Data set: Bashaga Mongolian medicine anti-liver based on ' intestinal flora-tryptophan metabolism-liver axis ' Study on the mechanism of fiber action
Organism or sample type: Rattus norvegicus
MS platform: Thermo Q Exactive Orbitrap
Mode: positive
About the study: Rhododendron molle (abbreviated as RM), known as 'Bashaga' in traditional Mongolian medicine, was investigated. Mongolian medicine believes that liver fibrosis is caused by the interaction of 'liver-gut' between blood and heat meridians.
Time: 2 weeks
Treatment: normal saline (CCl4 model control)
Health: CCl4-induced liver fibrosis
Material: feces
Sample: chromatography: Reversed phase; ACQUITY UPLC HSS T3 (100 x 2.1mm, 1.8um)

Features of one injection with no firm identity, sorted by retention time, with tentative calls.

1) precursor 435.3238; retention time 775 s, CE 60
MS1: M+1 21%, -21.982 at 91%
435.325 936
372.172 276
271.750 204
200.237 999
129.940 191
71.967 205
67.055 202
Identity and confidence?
Ion formula probably C28H44NaO2+. Another ion of the same compound would help confirm this. Some main peaks are unassigned, so the spectrum may be mixed.

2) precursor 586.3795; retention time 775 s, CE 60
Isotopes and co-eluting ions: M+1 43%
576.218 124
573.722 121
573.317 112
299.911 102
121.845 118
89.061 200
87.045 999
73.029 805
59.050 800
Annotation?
Ion formula probably C27H56NO12+. The call may need more than this one scan.

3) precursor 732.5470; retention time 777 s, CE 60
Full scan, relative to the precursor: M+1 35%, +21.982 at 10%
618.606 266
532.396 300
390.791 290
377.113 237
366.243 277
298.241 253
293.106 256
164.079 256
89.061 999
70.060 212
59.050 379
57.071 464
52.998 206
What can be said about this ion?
Main product ions: 89.061 C4H9O2+, 59.050 C3H7O+, 57.071 C4H9+. Ion formula probably C36H78NO13+.

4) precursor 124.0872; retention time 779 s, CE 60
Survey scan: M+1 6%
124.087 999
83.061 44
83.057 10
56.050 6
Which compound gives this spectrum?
Ion formula probably C6H10N3+.

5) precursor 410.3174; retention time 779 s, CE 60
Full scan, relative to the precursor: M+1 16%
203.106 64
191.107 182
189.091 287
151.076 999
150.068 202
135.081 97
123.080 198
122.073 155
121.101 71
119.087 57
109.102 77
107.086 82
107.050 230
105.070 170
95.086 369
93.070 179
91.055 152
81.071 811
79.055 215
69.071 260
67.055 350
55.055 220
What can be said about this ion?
By mass alone: 107.050 C7H7O+, 95.086 C7H11+, 81.071 C6H9+, 69.071 C5H9+, 67.055 C5H7+.
